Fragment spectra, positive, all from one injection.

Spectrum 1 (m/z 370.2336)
mz 70.065 intens 68 [C4H8N+] / mz 72.081 intens 37 [C4H10N+] / mz 84.045 intens 9 [C4H6NO+] / mz 84.081 intens 66 [C5H10N+] / mz 86.096 intens 60 [C5H12N+] / mz 110.071 intens 40 [C5H8N3+] / mz 116.071 intens 25 [C5H10NO2+] / mz 120.081 intens 10 [C8H10N+] / mz 126.091 intens 13 [C7H12NO+] / mz 129.102 intens 23 [C6H13N2O+] / mz 136.076 intens 21 [C8H10NO+] / mz 156.077 intens 13 [C6H10N3O2+] / mz 210.076 intens 10 [C10H12NO4+ (loss of C8H20N2O)] / mz 223.028 intens 11 / mz 241.039 intens 13 / mz 246.097 intens 21 / mz 324.231 intens 9 / mz 370.232 intens 100 [precursor]
-> Ion formula probably C18H32N3O5+. Another ion of the same compound would help confirm this. (p = 0.59). Retention 2.6 min.

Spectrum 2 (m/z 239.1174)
mz 89.060 intens 14 / mz 133.086 intens 6 / mz 134.097 intens 4 [C9H12N+ (loss of C6H3NO)] / mz 144.081 intens 100 [C10H10N+ (loss of C5H5NO)] / mz 145.084 intens 6
-> Ion formula probably C15H15N2O+. (p = 0.62). Retention 2.5 min.
Ranked candidates for C15H14N2O [M+H]+: O=c1ccccn1CCc1c[nH]c2ccccc12 (in silico) (0.11); 1-[2-(1H-indol-3-yl)ethyl]pyrrole-2-carbaldehyde, O=Cc1cccn1CCc1c[nH]c2ccccc12 (0.05); something else (0.84)

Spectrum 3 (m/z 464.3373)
mz 70.065 intens 31 [C4H8N+] / mz 72.081 intens 20 [C4H10N+] / mz 83.086 intens 4 [C6H11+] / mz 84.081 intens 24 [C5H10N+] / mz 86.097 intens 62 [C5H12N+] / mz 110.071 intens 4 / mz 116.071 intens 7 [C5H10NO2+] / mz 120.081 intens 20 [C8H10N+] / mz 128.071 intens 4 [C6H10NO2+] / mz 129.103 intens 11 / mz 136.076 intens 7 [C8H10NO+] / mz 156.077 intens 4 / mz 180.102 intens 6 [C10H14NO2+] / mz 182.081 intens 4 / mz 225.258 intens 3 / mz 446.327 intens 100 [C27H44NO4+ (loss of H2O)] / mz 447.332 intens 7 / mz 464.334 intens 4 [precursor]
-> C27H46NO5+; most likely C27H45NO5 as [M+H]+. No structure assigned. (p = 0.83). Retention 3.0 min.
Ranked candidates for C27H45NO5 [M+H]+: CC1CCC2N(C1)CC1C(C(O)CC3(O)C1CC1C3CC(O)C3CC(O)CCC31C)C2(C)O (0.18); something else (0.82)

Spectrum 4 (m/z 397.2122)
mz 55.055 intens 5 [C4H7+] / mz 70.065 intens 3 / mz 83.086 intens 7 [C6H11+] / mz 84.081 intens 3 / mz 86.096 intens 3 / mz 126.091 intens 13 [C7H12NO+] / mz 170.117 intens 6 [C9H16NO2+] / mz 272.128 intens 100 [C16H18NO3+ (loss of C7H11NO)] / mz 273.130 intens 7 / mz 353.207 intens 5
-> Ion formula probably C23H29N2O4+. (p = 0.67). Retention 3.4 min.

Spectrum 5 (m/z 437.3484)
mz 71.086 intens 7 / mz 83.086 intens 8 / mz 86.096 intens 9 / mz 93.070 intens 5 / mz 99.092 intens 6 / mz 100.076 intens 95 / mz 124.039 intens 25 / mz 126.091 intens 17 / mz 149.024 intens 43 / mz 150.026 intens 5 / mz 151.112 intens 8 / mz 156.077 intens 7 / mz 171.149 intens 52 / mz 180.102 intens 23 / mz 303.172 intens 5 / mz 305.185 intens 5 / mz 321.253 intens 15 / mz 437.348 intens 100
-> Low-mass fragments fit 171.149 C9H19N2O+, 156.077 C6H10N3O2+, 151.112 C10H15O+, 126.091 C7H12NO+, 124.039 C6H6NO2+, 100.076 C5H10NO+, 99.092 C5H11N2+, 93.070 C7H9+, 86.096 C5H12N+, 83.086 C6H11+, 71.086 C5H11+. Formula: undetermined. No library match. Retention 4.0 min.

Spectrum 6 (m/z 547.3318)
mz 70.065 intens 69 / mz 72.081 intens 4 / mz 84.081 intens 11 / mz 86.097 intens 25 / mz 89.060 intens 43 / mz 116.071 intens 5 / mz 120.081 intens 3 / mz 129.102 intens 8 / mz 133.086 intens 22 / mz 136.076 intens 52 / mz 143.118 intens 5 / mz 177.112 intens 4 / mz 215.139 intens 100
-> Low-mass fragments fit 136.076 C8H10NO+, 133.086 C6H13O3+, 129.102 C6H13N2O+, 89.060 C4H9O2+, 86.097 C5H12N+, 84.081 C5H10N+, 70.065 C4H8N+. Formula: undetermined. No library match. Retention 3.0 min.

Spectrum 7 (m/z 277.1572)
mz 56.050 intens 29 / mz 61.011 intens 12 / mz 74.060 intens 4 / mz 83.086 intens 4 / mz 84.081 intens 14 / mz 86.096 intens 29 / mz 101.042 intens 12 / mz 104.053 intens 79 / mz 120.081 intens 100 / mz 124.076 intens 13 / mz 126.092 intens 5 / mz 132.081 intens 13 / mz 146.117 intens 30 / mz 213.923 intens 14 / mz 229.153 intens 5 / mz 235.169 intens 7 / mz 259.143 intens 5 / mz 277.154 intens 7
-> Tentative formulas, best first: C12H25N2O3S+ 0.84. The first would be C12H24N2O3S as [M+H]+. Under C12H25N2O3S+: peaks explained: 146.117 C7H16NO2+, 132.081 C9H10N+, 126.092 C7H12NO+, 124.076 C7H10NO+, 120.081 C8H10N+, 104.053 C4H10NS+, 101.042 C5H9S+, 86.096 C5H12N+, 84.081 C5H10N+, 83.086 C6H11+, 74.060 C3H8NO+, 61.011 C2H5S+, 56.050 C3H6N+. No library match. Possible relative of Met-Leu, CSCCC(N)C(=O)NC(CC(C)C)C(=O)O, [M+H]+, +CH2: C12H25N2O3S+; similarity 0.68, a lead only. Retention 3.0 min.

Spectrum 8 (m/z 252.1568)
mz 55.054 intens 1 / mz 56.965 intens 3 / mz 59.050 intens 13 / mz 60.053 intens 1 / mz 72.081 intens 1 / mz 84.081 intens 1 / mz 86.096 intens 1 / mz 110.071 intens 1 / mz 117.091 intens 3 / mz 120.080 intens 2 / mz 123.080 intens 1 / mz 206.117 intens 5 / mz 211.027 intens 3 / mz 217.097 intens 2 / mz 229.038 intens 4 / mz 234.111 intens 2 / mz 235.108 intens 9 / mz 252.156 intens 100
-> Low-mass fragments fit 86.096 C5H12N+, 84.081 C5H10N+, 72.081 C4H10N+, 59.050 C3H7O+, 55.054 C4H7+. Formula: undetermined. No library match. Retention 2.9 min.

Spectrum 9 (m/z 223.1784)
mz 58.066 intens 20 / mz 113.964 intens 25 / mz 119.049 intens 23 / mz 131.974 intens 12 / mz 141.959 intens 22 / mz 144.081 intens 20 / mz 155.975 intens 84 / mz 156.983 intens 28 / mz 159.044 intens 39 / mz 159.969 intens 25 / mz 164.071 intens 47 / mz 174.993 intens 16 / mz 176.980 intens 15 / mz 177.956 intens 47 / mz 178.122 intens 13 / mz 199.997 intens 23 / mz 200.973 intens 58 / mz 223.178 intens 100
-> Ion formula probably C11H24N2NaO+. Another ion of the same compound would help confirm this. Much of the strong signal is not assigned to this ion. Retention 2.2 min.

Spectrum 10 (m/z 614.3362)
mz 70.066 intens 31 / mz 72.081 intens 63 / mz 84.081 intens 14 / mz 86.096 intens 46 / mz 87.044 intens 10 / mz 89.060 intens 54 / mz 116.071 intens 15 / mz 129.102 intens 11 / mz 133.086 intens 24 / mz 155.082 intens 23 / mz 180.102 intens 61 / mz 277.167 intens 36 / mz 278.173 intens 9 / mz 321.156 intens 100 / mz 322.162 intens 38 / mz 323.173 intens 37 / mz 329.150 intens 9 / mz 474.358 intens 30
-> Low-mass fragments fit 155.082 C7H11N2O2+, 133.086 C6H13O3+, 129.102 C6H13N2O+, 116.071 C5H10NO2+, 89.060 C4H9O2+, 87.044 C4H7O2+, 86.096 C5H12N+, 84.081 C5H10N+, 72.081 C4H10N+, 70.066 C4H8N+. Formula: undetermined. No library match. Retention 4.0 min.

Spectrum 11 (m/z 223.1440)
mz 80.050 intens 4 [C5H6N+ (loss of C7H13NO2)] / mz 84.081 intens 4 [C5H10N+ (loss of C7H9NO2)] / mz 86.096 intens 7 [C5H12N+ (loss of C7H7NO2)] / mz 113.964 intens 10 / mz 128.107 intens 4 [C7H14NO+ (loss of C5H5NO)] / mz 136.112 intens 50 [C9H14N+ (loss of C3H5NO2)] / mz 141.959 intens 6 / mz 153.139 intens 37 [C9H17N2+ (loss of C3H2O2)] / mz 155.975 intens 15 / mz 156.983 intens 5 / mz 159.969 intens 10 / mz 174.993 intens 4 / mz 177.956 intens 10 / mz 181.134 intens 5 [C10H17N2O+ (loss of C2H2O)] / mz 195.149 intens 100 [C11H19N2O+ (loss of CO)] / mz 196.153 intens 6 / mz 199.996 intens 4 / mz 200.973 intens 11
-> Ion formula probably C12H19N2O2+. (p = 0.75). Retention 3.3 min.

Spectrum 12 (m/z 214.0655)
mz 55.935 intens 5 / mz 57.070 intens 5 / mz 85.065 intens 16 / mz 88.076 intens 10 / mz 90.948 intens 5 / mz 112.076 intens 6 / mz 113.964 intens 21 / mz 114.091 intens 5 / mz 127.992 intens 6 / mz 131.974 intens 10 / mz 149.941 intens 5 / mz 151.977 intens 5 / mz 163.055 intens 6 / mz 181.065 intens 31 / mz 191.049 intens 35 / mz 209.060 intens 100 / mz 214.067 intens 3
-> Probably not a sample metabolite as such: calcium adduct ion, CaC10H12N3+. (p = 0.71). Retention 2.5 min.

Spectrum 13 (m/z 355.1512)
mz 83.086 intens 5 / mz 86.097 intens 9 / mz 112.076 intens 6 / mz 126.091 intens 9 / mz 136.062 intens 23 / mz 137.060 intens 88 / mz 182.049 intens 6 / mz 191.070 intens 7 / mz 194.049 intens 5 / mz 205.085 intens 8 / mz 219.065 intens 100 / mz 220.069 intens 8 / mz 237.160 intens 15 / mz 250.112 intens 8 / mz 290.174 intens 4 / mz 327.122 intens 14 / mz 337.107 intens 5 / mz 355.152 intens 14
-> Low-mass fragments fit 136.062 C5H6N5+, 126.091 C7H12NO+, 112.076 C6H10NO+, 86.097 C5H12N+, 83.086 C6H11+. Formula: undetermined. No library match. Retention 3.5 min.

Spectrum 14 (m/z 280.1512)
mz 55.055 intens 1 [C4H7+] / mz 57.070 intens 1 [C4H9+] / mz 70.065 intens 2 [C4H8N+] / mz 83.086 intens 3 [C6H11+ (loss of C7H12NNaO4)] / mz 84.081 intens 17 [C5H10N+ (loss of C8H13NaO4)] / mz 86.096 intens 14 [C5H12N+ (loss of C8H11NaO4)] / mz 120.081 intens 2 [C8H10N+ (loss of C5H13NaO4)] / mz 126.091 intens 6 [C7H12NO+ (loss of C6H11NaO3)] / mz 129.102 intens 5 / mz 149.023 intens 13 / mz 150.027 intens 2 / mz 157.134 intens 2 / mz 168.102 intens 2 [C9H14NO2+ (loss of C4H9NaO2)] / mz 180.101 intens 1 [C10H14NO2+ (loss of C3H9NaO2)] / mz 183.099 intens 6 [C8H16NaO3+ (loss of C5H7NO)] / mz 194.081 intens 2 / mz 253.193 intens 2 / mz 280.152 intens 100 [precursor]
-> C13H23NNaO4+; most likely C13H23NO4 as [M+Na]+. No structure assigned. Another ion of the same compound would help confirm this. (p = 0.72). Retention 3.0 min.

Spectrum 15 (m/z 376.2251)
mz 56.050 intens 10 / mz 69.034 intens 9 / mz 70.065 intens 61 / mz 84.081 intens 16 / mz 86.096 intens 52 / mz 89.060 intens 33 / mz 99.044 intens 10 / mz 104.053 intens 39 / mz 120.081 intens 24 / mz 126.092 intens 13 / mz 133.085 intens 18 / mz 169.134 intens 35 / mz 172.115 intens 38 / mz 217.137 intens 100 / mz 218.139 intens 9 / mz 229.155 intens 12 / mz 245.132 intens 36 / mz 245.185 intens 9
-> Low-mass fragments fit 169.134 C9H17N2O+, 126.092 C7H12NO+, 120.081 C8H10N+, 99.044 C5H7O2+, 89.060 C4H9O2+, 86.096 C5H12N+, 84.081 C5H10N+, 70.065 C4H8N+, 69.034 C4H5O+, 56.050 C3H6N+. Formula: undetermined. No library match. Retention 3.1 min.

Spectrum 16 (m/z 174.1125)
mz 69.070 intens 4 / mz 86.097 intens 4 / mz 87.044 intens 4 / mz 95.086 intens 6 [C7H11+ (loss of CH5NO3)] / mz 98.060 intens 49 [C5H8NO+ (loss of C3H8O2)] / mz 99.003 intens 7 / mz 99.068 intens 15 / mz 122.019 intens 40 / mz 126.091 intens 23 [C7H12NO+ (loss of CH4O2)] / mz 127.099 intens 100 / mz 128.071 intens 24 [C6H10NO2+ (loss of C2H6O)] / mz 132.004 intens 12 / mz 142.086 intens 13 [C7H12NO2+ (loss of CH4O)] / mz 147.057 intens 4 / mz 150.014 intens 68 / mz 151.938 intens 8 / mz 156.102 intens 69 [C8H14NO2+ (loss of H2O)] / mz 174.113 intens 48 [precursor]
-> C8H16NO3+; most likely C8H15NO3 as [M+H]+. No structure assigned. (p = 0.78). Retention 2.5 min.

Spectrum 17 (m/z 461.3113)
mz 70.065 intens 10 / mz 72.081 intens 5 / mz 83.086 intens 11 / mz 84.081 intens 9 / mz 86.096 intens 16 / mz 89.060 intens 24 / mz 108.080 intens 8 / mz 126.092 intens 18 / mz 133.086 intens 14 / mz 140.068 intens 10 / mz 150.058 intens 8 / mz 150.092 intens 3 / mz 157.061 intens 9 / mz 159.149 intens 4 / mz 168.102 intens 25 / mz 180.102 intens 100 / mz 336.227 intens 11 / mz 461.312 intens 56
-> Low-mass fragments fit 168.102 C9H14NO2+, 157.061 C6H9N2O3+, 133.086 C6H13O3+, 126.092 C7H12NO+, 108.080 C7H10N+, 89.060 C4H9O2+, 86.096 C5H12N+, 84.081 C5H10N+, 83.086 C6H11+, 70.065 C4H8N+. Formula: undetermined. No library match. Retention 3.5 min.

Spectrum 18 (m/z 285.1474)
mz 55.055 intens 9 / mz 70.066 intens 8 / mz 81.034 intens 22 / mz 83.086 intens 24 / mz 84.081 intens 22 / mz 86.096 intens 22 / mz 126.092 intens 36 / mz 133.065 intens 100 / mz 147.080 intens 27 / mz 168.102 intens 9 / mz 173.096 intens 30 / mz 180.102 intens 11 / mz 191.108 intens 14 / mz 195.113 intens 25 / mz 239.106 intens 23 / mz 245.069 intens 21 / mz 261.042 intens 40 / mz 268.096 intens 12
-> Neutral losses: C2H6O to 239.106. Low-mass fragments fit 126.092 C7H12NO+, 86.096 C5H12N+, 84.081 C5H10N+, 83.086 C6H11+, 81.034 C5H5O+, 70.066 C4H8N+, 55.055 C4H7+. Formula: undetermined. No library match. Retention 3.3 min.

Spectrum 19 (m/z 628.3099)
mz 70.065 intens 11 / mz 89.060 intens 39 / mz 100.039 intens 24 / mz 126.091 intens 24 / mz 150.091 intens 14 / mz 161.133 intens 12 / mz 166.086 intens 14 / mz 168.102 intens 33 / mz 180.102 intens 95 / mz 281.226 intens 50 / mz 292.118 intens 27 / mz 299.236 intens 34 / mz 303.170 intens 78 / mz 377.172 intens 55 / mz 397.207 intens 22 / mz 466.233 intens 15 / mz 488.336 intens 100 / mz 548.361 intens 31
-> Low-mass fragments fit 161.133 C12H17+, 150.091 C9H12NO+, 100.039 C4H6NO2+, 89.060 C4H9O2+, 70.065 C4H8N+. Formula: undetermined. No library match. Retention 4.0 min.

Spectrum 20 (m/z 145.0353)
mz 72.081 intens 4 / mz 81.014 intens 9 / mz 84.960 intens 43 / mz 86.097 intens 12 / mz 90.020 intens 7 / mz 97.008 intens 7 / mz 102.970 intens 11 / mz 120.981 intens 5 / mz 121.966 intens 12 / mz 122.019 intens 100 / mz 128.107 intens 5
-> Formula: undetermined. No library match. Retention 3.0 min.

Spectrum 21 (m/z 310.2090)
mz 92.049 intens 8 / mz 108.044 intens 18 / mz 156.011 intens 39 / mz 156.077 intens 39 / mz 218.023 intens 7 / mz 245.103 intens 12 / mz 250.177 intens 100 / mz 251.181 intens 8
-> Low-mass fragments fit 108.044 C6H6NO+, 92.049 C6H6N+. Formula: undetermined. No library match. Retention 3.7 min.

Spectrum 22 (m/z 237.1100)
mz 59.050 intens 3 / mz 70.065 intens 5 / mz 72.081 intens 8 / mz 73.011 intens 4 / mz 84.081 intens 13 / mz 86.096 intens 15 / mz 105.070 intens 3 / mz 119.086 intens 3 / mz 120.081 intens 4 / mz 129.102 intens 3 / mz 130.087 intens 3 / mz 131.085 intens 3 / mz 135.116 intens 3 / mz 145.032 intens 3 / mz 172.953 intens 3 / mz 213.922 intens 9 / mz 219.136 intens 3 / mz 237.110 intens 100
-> Low-mass fragments fit 135.116 C10H15+, 131.085 C10H11+, 130.087 C6H12NO2+, 129.102 C6H13N2O+, 120.081 C8H10N+, 86.096 C5H12N+, 84.081 C5H10N+, 72.081 C4H10N+, 70.065 C4H8N+, 59.050 C3H7O+. Formula: undetermined. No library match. Retention 2.5 min.

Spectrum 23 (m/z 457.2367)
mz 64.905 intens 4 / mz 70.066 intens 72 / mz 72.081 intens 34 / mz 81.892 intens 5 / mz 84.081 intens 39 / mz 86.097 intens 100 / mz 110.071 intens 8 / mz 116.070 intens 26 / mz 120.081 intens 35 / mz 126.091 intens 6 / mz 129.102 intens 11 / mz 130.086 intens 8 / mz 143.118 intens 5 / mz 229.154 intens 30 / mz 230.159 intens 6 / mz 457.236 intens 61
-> Low-mass fragments fit 143.118 C7H15N2O+, 120.081 C8H10N+, 116.070 C5H10NO2+, 110.071 C5H8N3+, 86.097 C5H12N+, 84.081 C5H10N+, 72.081 C4H10N+, 70.066 C4H8N+. Tentative formulas, best first: C22H37N2O6S+ 0.24. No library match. Retention 3.0 min.

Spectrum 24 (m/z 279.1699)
mz 86.097 intens 100 [C5H12N+ (loss of C10H11NO3)] / mz 120.081 intens 47 [C8H10N+ (loss of C7H13NO3)] / mz 149.023 intens 4 [C8H5O3+ (loss of C7H18N2)] / mz 166.086 intens 11 [C9H12NO2+ (loss of C6H11NO)] / mz 279.170 intens 6 [precursor]
-> Likely H-Leu-Phe-OH, CC(C)CC(N)C(=O)NC(Cc1ccccc1)C(=O)O or a close isomer (C15H22N2O3, [M+H]+). Class: Carboxylic acids and derivatives. (p = 0.75). Retention 2.7 min.
Ranked candidates for C15H22N2O3 [M+H]+: H-Leu-Phe-OH, CC(C)CC(N)C(=O)NC(Cc1ccccc1)C(=O)O (0.45); H-Ile-Phe, CCC(C)C(N)C(=O)NC(Cc1ccccc1)C(=O)O (0.06); something else (0.49)

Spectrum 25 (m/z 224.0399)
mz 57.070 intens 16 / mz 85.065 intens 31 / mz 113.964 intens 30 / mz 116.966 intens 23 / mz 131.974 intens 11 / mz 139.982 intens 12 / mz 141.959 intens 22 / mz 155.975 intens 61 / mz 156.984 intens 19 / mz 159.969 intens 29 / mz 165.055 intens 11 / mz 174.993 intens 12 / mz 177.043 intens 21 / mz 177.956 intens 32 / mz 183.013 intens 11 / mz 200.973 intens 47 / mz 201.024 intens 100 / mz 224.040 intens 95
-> Formula: undetermined. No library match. Retention 2.5 min.

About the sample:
Organism: Homo sapiens
MS platform: Q Exactive
Preparation in this study: Fecal samples (200 mg in 1 ml) extracted and analysed by C18 reversed-phase UHPLC on a Thermo Q Exactive in positive mode.
Method: C18 RP UHPLC positive, Q Exactive
Treatment: stored dry (no buffer)
Material: stool
Study: Neurogerm Core buffer-stored samples.
